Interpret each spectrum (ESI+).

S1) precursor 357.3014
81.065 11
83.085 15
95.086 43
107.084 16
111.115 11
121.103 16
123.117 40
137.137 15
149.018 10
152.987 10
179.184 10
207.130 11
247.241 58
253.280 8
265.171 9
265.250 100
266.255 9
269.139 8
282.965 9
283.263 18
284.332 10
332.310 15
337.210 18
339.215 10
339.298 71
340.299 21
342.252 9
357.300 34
Ion formula C21H41O4+; adduct and structure open. Retention 9.6 min.

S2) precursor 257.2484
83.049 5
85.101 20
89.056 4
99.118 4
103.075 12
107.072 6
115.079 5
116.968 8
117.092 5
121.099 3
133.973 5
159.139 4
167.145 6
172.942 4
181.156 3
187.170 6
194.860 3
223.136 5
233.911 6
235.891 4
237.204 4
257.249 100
C16H33O2+; most likely C16H32O2 as [M+H]+. No structure assigned. Retention 10.0 min.

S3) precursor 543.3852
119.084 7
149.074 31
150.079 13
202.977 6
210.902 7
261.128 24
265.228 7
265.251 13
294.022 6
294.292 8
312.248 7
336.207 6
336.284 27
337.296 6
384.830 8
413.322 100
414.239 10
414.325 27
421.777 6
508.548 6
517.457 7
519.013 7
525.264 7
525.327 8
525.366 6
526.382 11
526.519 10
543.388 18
Formula: undetermined. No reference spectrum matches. Retention 9.8 min.

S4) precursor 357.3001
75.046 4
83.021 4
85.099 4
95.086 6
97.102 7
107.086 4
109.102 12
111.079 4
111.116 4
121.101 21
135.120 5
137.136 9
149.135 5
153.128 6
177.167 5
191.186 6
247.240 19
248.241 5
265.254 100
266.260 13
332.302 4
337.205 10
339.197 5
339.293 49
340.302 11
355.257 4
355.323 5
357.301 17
Ion formula C21H41O4+; adduct and structure open. A better scan would help confirm this. Retention 9.6 min.
Assigned peaks: 357.301: precursor; 265.254: C18H33O+ (loss of C3H8O3); 153.128: C10H17O+; 121.101: C9H13+; 111.116: C8H15+; 109.102: C8H13+; 97.102: C7H13+; 95.086: C7H11+

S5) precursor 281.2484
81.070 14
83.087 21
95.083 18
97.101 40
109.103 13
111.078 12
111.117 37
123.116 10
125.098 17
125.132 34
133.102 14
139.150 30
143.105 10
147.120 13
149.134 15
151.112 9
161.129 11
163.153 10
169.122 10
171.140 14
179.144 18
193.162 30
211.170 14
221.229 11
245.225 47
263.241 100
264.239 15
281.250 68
Ion formula C18H33O2+; adduct and structure open. A better scan would help confirm this. Retention 9.6 min.

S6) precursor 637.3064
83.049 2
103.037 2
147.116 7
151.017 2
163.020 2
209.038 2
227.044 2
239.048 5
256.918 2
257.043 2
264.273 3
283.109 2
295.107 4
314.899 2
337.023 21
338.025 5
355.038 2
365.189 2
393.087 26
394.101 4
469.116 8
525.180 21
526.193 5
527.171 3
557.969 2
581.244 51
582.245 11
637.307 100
Tentative composition C33H51O8P2+. Retention 10.0 min.
Assigned peaks: 637.307: precursor; 581.244: C29H43O8P2+ (loss of C4H8); 525.180: C25H35O8P2+; 469.116: C21H27O8P2+; 393.087: C15H23O8P2+; 337.023: C11H15O8P2+; 295.107: C8H25O7P2+; 239.048: C11H12O4P+
Possible structures for C33H50O8P2 [M+H]+ (probability): CC(C)(C)c1ccc(OP2(=O)OCC3(CO2)COP(=O)(Oc2ccc(C(C)(C)C)cc2C(C)(C)C)OC3)c(C(C)(C)C)c1: 0.28; not listed: 0.72

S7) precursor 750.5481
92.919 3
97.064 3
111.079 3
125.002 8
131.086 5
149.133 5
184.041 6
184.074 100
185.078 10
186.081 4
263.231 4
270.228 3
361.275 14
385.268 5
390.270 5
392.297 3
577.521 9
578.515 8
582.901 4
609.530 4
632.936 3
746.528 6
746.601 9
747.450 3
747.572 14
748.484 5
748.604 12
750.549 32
Tentative composition C40H81NO7PS+. Likely class: Glycerophospholipids. Retention 9.8 min.
Assigned peaks: 750.549: precursor; 609.530: C38H73O3S+; 578.515: C36H68NO4+; 577.521: C37H69O4+; 390.270: C20H40NO4S+; 361.275: C23H37O3+; 184.074: C5H15NO4P+; 149.133: C11H17+; 131.086: C10H11+

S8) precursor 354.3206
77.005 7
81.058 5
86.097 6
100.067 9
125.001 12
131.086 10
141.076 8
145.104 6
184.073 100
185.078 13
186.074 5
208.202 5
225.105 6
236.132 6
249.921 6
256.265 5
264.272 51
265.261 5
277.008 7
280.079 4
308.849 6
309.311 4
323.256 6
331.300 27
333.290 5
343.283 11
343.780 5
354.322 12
Low-mass fragments fit 131.086 C10H11+, 86.097 C5H12N+. Formula: undetermined. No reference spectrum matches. Retention 9.8 min.

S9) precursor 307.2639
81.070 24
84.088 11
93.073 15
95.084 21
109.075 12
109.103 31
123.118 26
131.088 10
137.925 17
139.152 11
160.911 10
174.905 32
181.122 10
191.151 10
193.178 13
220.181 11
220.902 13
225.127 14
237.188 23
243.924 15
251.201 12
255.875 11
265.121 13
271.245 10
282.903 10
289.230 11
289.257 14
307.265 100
Ion formula C20H35O2+; adduct and structure open. Retention 9.8 min.

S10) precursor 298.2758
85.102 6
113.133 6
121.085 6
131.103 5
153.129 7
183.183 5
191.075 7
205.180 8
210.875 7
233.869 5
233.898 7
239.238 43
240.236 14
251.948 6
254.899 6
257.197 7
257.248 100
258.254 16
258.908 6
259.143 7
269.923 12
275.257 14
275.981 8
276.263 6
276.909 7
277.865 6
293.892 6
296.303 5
Ion formula C18H36NO2+; adduct and structure open. A better scan would help confirm this. Retention 10.1 min.
Assigned peaks: 257.248: C16H33O2+ (loss of C2H3N); 239.238: C16H31O+ (loss of C2H5NO); 113.133: C8H17+

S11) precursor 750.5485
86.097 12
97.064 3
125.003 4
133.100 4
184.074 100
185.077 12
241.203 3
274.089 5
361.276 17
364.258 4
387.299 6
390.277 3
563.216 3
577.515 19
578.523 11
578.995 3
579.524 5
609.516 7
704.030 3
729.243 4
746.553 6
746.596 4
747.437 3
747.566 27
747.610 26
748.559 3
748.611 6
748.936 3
[M+H]+ of C40H80NO7PS; a weak lead is palmitoyl monothiophosphatidylcholine, CCCCCCCCCCCCCCCC(=O)OCC(COP(=O)([O-])OCC[N+](C)(C)C)SC(=O)CCCCCCCCCCCCCCC or something close to it. Likely class: Glycerophospholipids. Retention 10.0 min.
Assigned peaks: 361.276: C23H37O3+; 274.089: C8H21NO5PS+; 184.074: C5H15NO4P+; 86.097: C5H12N+
Possible structures (probability): palmitoyl monothiophosphatidylcholine, CCCCCCCCCCCCCCCC(=O)OCC(COP(=O)(O)OCC[N+](C)(C)C)SC(=O)CCCCCCCCCCCCCCC as [M]+: 0.30; palmitoyl monothiophosphatidylcholine, CCCCCCCCCCCCCCCC(=O)OCC(COP(=O)([O-])OCC[N+](C)(C)C)SC(=O)CCCCCCCCCCCCCCC as [M+H]+: 0.19; not listed: 0.51

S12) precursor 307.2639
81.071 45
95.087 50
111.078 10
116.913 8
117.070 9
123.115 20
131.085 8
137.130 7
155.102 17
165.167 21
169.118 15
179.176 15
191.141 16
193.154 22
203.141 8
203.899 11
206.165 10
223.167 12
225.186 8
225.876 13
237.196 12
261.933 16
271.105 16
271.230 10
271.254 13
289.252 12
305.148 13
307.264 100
Tentatively the lipid FA 20:3 (C20H34O2, [M+H]+). Retention 9.9 min.

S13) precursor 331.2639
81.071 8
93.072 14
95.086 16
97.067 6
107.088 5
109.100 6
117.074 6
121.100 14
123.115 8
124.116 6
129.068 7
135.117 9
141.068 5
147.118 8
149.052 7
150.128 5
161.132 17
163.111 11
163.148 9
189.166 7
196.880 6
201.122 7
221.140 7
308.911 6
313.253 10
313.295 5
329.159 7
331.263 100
Ion formula C22H35O2+; adduct and structure open. Retention 9.6 min.

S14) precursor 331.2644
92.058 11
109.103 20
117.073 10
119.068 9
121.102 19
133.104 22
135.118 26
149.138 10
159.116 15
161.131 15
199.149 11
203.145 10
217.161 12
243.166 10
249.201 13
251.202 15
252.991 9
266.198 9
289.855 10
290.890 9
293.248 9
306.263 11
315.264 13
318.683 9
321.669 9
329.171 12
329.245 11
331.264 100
Tentative composition C22H35O2+. Retention 9.6 min.

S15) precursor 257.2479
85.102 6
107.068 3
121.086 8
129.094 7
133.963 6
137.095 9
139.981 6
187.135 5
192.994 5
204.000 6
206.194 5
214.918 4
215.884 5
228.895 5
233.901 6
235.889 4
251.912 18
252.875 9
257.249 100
Ion formula C16H33O2+; adduct and structure open. A better scan would help confirm this. Retention 10.0 min.

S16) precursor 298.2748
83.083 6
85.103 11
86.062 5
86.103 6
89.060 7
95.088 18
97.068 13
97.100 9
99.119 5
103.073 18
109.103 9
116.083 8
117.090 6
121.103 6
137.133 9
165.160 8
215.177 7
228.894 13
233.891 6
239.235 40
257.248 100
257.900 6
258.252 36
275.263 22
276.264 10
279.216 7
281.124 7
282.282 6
Ion formula C18H36NO2+; adduct and structure open. A better scan would help confirm this. Retention 10.1 min.

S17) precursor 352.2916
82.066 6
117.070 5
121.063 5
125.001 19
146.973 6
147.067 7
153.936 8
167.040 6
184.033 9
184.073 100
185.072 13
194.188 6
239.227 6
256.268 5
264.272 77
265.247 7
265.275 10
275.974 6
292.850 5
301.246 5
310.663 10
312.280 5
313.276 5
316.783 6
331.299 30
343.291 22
Low-mass fragments fit 117.070 C9H9+, 82.066 C5H8N+. Formula: undetermined. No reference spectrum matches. Retention 9.9 min.

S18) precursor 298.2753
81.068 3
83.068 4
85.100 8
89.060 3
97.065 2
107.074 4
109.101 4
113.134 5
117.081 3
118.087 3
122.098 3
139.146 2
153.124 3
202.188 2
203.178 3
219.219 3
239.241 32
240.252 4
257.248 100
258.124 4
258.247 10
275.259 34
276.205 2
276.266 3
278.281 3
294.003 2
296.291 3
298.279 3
Ion formula C18H36NO2+; adduct and structure open. A better scan would help confirm this. Retention 10.0 min.
Assigned peaks: 257.248: C16H33O2+ (loss of C2H3N)

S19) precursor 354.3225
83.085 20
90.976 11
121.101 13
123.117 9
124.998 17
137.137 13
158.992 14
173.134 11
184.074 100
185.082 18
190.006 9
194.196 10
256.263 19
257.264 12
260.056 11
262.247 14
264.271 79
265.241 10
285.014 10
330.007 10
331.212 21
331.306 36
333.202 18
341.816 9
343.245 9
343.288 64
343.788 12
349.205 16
Low-mass fragments fit 123.117 C9H15+, 121.101 C9H13+, 83.085 C6H11+. Formula: undetermined. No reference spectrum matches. Retention 10.1 min.

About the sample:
Sample origin: Mus musculus
Acquired on: Bruker impact HD (Q-TOF)
Preparation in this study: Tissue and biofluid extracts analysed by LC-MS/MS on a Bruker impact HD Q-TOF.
Material: fetal intestine
Time: embryonic day 17.5
Treatment: poly(I:C) (maternal immune stimulation)
Title: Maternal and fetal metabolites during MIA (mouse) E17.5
Keywords: Microbiome, pregnancy, fetomaternal
Repository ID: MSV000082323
